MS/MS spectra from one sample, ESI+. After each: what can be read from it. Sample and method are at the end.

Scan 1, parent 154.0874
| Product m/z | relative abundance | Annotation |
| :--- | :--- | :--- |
| 70.0653 | 1.00 | C4H8N+ loss of C4H4O2 |
| 84.0809 | 0.96 | C5H10N+ loss of C3H2O2 |
| 56.0496 | 0.08 | C3H6N+ loss of C5H6O2 |
| 55.0543 | 0.07 | C4H7+ loss of C4H5NO2 |
| 98.0477 | 0.07 |  |
| 43.0180 | 0.07 | C2H3O+ loss of C6H9NO |
| 57.0211 | 0.04 |  |
| 136.0953 | 0.04 |  |
| 84.0445 | 0.04 |  |
| 67.0545 | 0.04 |  |
| 41.0387 | 0.03 |  |
| 57.0701 | 0.03 |  |
| 98.0966 | 0.03 |  |
| 97.0763 | 0.03 |  |
| 42.0340 | 0.02 |  |
| 124.0951 | 0.02 |  |
| 80.0497 | 0.02 |  |
| 126.0919 | 0.02 |  |
| 97.0398 | 0.02 |  |
Which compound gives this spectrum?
Likely formula C8H11NO2 ([M+H]+, ion C8H12NO2+). CE 80.

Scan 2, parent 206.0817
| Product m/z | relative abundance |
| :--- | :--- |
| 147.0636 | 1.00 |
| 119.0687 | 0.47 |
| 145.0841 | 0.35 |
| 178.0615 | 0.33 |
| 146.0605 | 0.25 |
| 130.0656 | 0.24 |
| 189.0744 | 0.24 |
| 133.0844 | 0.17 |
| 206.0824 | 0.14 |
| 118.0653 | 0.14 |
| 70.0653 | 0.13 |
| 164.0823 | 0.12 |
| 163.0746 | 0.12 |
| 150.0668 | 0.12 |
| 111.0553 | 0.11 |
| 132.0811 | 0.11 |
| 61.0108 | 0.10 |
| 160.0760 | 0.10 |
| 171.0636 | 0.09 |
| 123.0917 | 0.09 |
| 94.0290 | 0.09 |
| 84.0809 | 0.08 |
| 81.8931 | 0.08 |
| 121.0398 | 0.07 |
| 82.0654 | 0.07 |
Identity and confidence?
The ion is C11H12NO3+. Some main peaks are unassigned, so the spectrum may be mixed. CE 50.

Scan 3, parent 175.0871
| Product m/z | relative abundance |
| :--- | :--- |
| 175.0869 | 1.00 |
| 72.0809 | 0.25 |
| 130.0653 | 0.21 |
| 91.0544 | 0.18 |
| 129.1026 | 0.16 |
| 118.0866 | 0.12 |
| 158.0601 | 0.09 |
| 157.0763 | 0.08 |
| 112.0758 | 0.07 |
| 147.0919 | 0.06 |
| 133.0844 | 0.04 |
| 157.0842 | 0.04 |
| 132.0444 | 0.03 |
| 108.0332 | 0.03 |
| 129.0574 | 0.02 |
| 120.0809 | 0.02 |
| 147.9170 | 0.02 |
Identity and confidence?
Ion formula probably C10H11N2O+. CE 30.

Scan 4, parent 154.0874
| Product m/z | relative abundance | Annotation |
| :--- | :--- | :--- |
| 84.0809 | 1.00 | C5H10N+ loss of C3H2O2 |
| 70.0653 | 0.55 | C4H8N+ loss of C4H4O2 |
| 56.0496 | 0.08 | C3H6N+ loss of C5H6O2 |
| 55.0543 | 0.07 | C4H7+ loss of C4H5NO2 |
| 43.0179 | 0.05 | C2H3O+ loss of C6H9NO |
| 136.0953 | 0.04 |  |
| 84.0445 | 0.04 |  |
| 98.0476 | 0.03 |  |
| 124.0953 | 0.03 |  |
| 80.0498 | 0.03 |  |
| 42.0339 | 0.02 |  |
| 57.0700 | 0.02 |  |
| 67.0544 | 0.02 |  |
| 126.0918 | 0.02 |  |
What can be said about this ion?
Likely formula C8H11NO2 ([M+H]+, ion C8H12NO2+). CE 80.

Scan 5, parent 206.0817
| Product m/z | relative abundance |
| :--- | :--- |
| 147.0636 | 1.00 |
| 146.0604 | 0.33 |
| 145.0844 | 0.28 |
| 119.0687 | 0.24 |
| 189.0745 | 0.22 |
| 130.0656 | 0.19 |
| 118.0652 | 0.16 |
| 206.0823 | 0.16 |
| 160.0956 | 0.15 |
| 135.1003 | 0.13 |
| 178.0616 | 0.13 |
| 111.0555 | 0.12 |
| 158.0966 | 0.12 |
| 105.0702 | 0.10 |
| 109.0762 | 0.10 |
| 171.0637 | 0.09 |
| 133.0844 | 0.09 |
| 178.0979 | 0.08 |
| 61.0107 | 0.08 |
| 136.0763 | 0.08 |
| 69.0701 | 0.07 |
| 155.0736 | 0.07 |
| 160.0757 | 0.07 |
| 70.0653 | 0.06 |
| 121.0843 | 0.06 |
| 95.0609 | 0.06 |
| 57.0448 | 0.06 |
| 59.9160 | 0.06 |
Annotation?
The ion is C11H12NO3+. Some main peaks are unassigned, so the spectrum may be mixed. CE 50.

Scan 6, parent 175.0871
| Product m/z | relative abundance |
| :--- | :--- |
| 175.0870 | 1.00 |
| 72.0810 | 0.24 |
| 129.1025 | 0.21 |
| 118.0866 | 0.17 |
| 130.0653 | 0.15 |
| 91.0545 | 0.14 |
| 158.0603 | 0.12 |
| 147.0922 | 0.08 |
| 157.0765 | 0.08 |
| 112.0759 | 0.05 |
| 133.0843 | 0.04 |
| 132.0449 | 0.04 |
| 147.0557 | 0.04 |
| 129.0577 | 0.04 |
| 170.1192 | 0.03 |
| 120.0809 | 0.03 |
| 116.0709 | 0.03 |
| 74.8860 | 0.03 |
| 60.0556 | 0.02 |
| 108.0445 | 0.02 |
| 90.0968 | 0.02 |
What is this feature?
Ion formula probably C10H11N2O+. CE 30.

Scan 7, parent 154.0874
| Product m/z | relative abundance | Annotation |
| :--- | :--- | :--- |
| 84.0809 | 1.00 | C5H10N+ loss of C3H2O2 |
| 70.0653 | 0.32 | C4H8N+ loss of C4H4O2 |
| 55.0543 | 0.07 | C4H7+ loss of C4H5NO2 |
| 43.0179 | 0.05 | C2H3O+ loss of C6H9NO |
| 56.0496 | 0.05 | C3H6N+ loss of C5H6O2 |
| 136.0951 | 0.05 |  |
| 124.0954 | 0.03 |  |
| 84.0446 | 0.03 |  |
| 42.0340 | 0.02 |  |
| 57.0700 | 0.02 |  |
| 67.0544 | 0.02 |  |
| 154.0865 | 0.02 | C8H12NO2+ precursor |
Identity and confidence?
Likely formula C8H11NO2 ([M+H]+, ion C8H12NO2+). CE 80.

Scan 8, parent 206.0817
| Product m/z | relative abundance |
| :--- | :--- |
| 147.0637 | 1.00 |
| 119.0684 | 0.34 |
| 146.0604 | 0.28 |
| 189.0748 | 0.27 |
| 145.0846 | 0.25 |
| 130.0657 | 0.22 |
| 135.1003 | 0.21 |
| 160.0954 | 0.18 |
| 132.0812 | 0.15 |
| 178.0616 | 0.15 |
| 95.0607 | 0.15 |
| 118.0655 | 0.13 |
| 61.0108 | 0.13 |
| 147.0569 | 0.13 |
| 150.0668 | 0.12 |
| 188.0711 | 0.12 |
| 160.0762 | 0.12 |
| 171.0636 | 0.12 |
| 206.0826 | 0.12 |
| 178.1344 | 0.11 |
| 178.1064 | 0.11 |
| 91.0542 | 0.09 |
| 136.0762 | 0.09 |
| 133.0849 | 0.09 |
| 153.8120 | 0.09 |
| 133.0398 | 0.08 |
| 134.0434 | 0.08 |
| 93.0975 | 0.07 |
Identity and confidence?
Ion formula probably C11H12NO3+. Some main peaks are unassigned, so the spectrum may be mixed. CE 50.

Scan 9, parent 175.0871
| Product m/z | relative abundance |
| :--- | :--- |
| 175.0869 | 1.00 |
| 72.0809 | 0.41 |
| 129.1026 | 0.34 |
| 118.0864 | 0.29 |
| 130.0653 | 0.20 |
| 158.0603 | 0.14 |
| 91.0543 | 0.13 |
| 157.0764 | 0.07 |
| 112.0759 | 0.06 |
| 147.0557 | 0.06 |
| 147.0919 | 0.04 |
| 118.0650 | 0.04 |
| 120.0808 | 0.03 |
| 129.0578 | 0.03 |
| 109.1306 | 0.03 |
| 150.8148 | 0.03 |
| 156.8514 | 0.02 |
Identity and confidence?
The ion is C10H11N2O+. A better scan would help confirm this. CE 30.

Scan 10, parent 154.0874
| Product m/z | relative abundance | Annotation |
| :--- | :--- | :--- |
| 84.0809 | 1.00 | C5H10N+ loss of C3H2O2 |
| 70.0653 | 0.28 | C4H8N+ loss of C4H4O2 |
| 43.0179 | 0.06 | C2H3O+ loss of C6H9NO |
| 55.0544 | 0.06 | C4H7+ loss of C4H5NO2 |
| 56.0495 | 0.05 | C3H6N+ loss of C5H6O2 |
| 67.0543 | 0.03 |  |
| 84.0445 | 0.03 |  |
| 136.0952 | 0.03 |  |
| 42.0339 | 0.03 |  |
| 124.0952 | 0.02 |  |
Which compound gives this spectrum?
Likely formula C8H11NO2 ([M+H]+, ion C8H12NO2+). CE 80.

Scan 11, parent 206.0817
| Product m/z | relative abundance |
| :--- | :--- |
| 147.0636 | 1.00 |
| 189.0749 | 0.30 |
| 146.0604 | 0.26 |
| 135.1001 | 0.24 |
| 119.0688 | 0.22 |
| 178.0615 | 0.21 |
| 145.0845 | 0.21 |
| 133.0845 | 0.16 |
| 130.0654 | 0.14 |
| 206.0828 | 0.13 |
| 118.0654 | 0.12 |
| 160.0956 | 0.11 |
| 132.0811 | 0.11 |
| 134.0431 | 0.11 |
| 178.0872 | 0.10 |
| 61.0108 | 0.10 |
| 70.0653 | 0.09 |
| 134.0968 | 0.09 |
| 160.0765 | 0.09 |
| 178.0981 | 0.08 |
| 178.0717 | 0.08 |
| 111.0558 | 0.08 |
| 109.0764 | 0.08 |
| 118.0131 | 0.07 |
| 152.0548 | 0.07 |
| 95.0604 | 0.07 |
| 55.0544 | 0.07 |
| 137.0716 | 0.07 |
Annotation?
Ion formula probably C11H12NO3+. A better scan would help confirm this. Some main peaks are unassigned, so the spectrum may be mixed. CE 50.

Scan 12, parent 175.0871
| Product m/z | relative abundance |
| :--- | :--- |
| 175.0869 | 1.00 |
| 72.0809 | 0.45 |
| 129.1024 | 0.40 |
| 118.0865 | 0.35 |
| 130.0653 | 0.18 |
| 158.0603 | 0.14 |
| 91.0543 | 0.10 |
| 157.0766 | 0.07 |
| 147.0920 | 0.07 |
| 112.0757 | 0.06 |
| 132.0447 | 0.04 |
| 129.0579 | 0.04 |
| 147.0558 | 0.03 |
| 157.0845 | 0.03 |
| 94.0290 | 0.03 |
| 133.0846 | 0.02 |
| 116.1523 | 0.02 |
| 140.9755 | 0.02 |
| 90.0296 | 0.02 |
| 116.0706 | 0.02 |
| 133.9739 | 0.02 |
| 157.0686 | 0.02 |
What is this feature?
Ion formula probably C10H11N2O+. CE 30.

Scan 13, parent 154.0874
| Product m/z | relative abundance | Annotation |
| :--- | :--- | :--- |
| 84.0809 | 1.00 | C5H10N+ loss of C3H2O2 |
| 70.0653 | 0.28 | C4H8N+ loss of C4H4O2 |
| 55.0543 | 0.09 | C4H7+ loss of C4H5NO2 |
| 56.0496 | 0.05 | C3H6N+ loss of C5H6O2 |
| 43.0179 | 0.05 | C2H3O+ loss of C6H9NO |
| 124.0953 | 0.03 |  |
| 98.0966 | 0.03 |  |
| 84.0446 | 0.03 |  |
| 136.0952 | 0.02 |  |
| 67.0545 | 0.02 |  |
| 42.0340 | 0.02 |  |
Identity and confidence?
Likely formula C8H11NO2 ([M+H]+, ion C8H12NO2+). CE 80.

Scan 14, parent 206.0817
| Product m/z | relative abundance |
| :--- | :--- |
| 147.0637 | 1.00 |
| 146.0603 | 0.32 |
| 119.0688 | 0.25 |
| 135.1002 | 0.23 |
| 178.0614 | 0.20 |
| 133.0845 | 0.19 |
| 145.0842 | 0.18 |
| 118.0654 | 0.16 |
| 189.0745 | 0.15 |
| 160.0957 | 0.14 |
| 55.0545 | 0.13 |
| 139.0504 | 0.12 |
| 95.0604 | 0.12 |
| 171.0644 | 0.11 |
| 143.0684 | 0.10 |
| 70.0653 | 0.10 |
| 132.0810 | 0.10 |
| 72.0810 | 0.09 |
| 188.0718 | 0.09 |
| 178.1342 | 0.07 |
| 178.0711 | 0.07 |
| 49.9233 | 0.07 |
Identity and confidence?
The ion is C11H12NO3+. Some main peaks are unassigned, so the spectrum may be mixed. CE 50.

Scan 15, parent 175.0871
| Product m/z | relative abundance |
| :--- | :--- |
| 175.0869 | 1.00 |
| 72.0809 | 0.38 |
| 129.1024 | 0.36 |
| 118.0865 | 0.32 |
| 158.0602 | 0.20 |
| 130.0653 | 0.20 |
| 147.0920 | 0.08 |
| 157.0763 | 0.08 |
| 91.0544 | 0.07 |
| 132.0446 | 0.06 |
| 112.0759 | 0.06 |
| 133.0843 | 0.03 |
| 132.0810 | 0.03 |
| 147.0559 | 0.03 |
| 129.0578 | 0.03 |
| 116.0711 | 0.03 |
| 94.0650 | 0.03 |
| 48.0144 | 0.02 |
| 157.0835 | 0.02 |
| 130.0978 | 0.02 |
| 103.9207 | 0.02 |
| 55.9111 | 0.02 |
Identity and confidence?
Ion formula probably C10H11N2O+. CE 30.

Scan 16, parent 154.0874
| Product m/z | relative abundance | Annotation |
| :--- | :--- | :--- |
| 84.0810 | 1.00 | C5H10N+ loss of C3H2O2 |
| 70.0653 | 0.21 | C4H8N+ loss of C4H4O2 |
| 55.0543 | 0.07 | C4H7+ loss of C4H5NO2 |
| 98.0967 | 0.07 | C6H12N+ loss of C2O2 |
| 56.0496 | 0.05 | C3H6N+ loss of C5H6O2 |
| 43.0179 | 0.05 | C2H3O+ loss of C6H9NO |
| 84.0446 | 0.04 |  |
| 124.0953 | 0.04 |  |
| 67.0544 | 0.03 |  |
| 136.0954 | 0.03 |  |
| 126.0917 | 0.03 |  |
| 42.0340 | 0.03 |  |
| 57.0701 | 0.02 |  |
| 58.0653 | 0.02 |  |
| 80.0497 | 0.02 |  |
What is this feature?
Likely formula C8H11NO2 ([M+H]+, ion C8H12NO2+). CE 80.

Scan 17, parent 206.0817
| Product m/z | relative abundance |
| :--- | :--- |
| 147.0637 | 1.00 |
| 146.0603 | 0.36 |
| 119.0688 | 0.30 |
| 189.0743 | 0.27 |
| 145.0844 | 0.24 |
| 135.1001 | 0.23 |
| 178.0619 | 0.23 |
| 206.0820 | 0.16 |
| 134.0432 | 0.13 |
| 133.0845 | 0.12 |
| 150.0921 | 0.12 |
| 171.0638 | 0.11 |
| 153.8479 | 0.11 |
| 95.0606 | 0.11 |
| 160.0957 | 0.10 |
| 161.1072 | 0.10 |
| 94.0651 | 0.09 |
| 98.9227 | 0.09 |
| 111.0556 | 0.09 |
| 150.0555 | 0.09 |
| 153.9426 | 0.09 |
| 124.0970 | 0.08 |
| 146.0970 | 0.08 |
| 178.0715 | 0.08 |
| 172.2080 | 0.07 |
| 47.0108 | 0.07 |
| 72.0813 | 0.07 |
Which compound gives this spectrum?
The ion is C11H12NO3+. Some main peaks are unassigned, so the spectrum may be mixed. CE 50.

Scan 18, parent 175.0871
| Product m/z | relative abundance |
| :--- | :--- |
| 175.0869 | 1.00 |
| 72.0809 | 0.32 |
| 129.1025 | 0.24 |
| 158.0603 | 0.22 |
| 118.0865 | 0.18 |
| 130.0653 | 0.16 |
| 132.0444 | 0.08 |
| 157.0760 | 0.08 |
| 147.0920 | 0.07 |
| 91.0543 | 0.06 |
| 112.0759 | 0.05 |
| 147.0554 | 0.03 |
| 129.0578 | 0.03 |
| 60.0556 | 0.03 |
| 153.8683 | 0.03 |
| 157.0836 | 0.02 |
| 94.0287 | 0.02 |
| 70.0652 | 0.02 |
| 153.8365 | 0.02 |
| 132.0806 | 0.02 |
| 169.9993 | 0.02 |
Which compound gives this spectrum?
Ion formula probably C10H11N2O+. CE 30.

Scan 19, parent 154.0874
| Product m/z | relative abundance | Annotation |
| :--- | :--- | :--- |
| 84.0809 | 1.00 | C5H10N+ loss of C3H2O2 |
| 70.0653 | 0.22 | C4H8N+ loss of C4H4O2 |
| 56.0496 | 0.07 | C3H6N+ loss of C5H6O2 |
| 55.0543 | 0.07 | C4H7+ loss of C4H5NO2 |
| 98.0966 | 0.06 | C6H12N+ loss of C2O2 |
| 43.0179 | 0.06 | C2H3O+ loss of C6H9NO |
| 136.0952 | 0.04 |  |
| 126.0915 | 0.04 |  |
| 67.0545 | 0.03 |  |
| 108.0809 | 0.03 |  |
| 124.0954 | 0.02 |  |
| 42.0339 | 0.02 |  |
| 80.0497 | 0.02 |  |
What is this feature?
Likely formula C8H11NO2 ([M+H]+, ion C8H12NO2+). CE 80.

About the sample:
Source: Bacteroides uniformis
Instrument: Thermo Orbitrap Exploris 480
Preparation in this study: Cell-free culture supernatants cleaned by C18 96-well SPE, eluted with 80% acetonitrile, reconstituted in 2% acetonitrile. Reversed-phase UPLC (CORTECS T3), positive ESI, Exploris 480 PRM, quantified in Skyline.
Medium: tryptic soy broth
Material: culture supernatant
Strain: strain G1
Sample: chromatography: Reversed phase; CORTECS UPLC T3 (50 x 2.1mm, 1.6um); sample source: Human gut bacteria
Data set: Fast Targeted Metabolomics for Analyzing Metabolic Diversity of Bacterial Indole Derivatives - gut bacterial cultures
